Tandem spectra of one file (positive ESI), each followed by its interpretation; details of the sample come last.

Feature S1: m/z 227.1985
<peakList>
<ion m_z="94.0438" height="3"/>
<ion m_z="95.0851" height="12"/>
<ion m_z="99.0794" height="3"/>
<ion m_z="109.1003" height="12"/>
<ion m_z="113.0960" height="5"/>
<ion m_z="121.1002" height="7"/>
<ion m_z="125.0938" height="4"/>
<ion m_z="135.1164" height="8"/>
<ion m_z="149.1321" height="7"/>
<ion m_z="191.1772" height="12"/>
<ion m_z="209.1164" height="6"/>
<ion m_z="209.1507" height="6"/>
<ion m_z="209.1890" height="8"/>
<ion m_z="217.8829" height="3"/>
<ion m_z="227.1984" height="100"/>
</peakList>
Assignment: C14H27O2+; most likely C14H26O2 as [M+H]+. No structure assigned. Estimated probability 0.76. RT = 69 s.
Peak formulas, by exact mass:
  95.0851: C7H11+ (loss of C7H16O2)
  99.0794: C6H11O+ (loss of C8H16O)
  109.1003: C8H13+ (loss of C6H14O2)
  113.0960: C7H13O+ (loss of C7H14O)
  121.1002: C9H13+ (loss of C5H14O2)
  149.1321: C11H17+ (loss of C3H10O2)
  191.1772: C14H23+ (loss of 2 H2O)
  209.1890: C14H25O+ (loss of H2O)
  227.1984: C14H27O2+ precursor

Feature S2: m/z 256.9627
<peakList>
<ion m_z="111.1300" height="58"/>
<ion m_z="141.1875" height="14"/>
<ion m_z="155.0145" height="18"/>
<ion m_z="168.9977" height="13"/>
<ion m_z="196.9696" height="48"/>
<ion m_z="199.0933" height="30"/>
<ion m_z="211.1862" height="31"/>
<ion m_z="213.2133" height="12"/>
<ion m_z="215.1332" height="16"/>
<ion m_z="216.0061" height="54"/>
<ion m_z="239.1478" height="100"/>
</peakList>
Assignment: Likely inorganic or metal-containing ion. This scan alone may not settle the call. Estimated probability 0.78. RT = 79 s

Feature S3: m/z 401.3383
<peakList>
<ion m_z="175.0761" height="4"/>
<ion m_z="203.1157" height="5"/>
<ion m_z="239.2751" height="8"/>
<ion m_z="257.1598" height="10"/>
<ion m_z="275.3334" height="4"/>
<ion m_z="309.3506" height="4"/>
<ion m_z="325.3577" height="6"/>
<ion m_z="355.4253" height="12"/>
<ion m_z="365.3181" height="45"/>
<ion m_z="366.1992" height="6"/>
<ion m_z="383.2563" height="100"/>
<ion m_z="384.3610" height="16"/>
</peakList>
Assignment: Ion formula probably C27H45O2+. This scan alone may not settle the call. Some main peaks are unassigned, so the spectrum may be mixed. RT = 67 s

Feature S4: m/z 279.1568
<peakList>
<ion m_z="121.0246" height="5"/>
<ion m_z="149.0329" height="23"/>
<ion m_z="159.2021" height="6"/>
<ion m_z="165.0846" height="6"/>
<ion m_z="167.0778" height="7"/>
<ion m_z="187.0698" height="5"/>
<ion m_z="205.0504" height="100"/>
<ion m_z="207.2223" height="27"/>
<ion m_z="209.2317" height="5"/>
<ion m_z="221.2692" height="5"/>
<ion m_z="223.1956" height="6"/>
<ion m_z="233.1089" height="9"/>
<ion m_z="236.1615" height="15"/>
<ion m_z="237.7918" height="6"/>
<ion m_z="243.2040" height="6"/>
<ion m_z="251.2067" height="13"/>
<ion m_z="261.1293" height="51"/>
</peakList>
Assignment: Ion formula probably C16H23O4+. This scan alone may not settle the call. Some main peaks are unassigned, so the spectrum may be mixed. RT = 84 s

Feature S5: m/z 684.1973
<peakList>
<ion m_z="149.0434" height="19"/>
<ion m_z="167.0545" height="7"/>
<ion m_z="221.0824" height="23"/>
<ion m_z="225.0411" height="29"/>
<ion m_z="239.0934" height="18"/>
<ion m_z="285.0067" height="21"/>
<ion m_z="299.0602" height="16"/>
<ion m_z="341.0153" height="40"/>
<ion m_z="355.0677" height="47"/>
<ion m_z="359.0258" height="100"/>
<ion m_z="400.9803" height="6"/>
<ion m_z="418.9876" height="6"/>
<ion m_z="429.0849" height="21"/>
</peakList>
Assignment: Likely siloxane background ion. Estimated probability 0.95. RT = 93 s

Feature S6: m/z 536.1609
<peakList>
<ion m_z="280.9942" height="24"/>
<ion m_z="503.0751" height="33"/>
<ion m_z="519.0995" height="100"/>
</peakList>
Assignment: Likely siloxane background ion. This scan alone may not settle the call. Estimated probability 0.93. RT = 65 s

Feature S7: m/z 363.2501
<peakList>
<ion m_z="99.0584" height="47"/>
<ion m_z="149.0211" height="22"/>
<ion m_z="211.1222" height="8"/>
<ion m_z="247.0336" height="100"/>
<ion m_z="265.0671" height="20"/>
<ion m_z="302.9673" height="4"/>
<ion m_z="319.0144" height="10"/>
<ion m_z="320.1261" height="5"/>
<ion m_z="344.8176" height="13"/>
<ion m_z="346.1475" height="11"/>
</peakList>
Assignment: Ion formula probably C22H35O4+. This scan alone may not settle the call. Some main peaks are unassigned, so the spectrum may be mixed. RT = 90 s

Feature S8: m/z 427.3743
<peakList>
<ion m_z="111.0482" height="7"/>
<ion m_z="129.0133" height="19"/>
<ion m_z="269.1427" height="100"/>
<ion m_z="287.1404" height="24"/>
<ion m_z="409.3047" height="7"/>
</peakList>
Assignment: Ion formula C26H51O4+; adduct and structure open. This scan alone may not settle the call. Some main peaks are unassigned, so the spectrum may be mixed. RT = 86 s

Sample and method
Species: Mus musculus
Sample metadata: method: LC-MS/MS lipidomics, HSS T3 column, Velos Orbitrap, positive mode; strain: C57BL/6J; material: lung
Dataset: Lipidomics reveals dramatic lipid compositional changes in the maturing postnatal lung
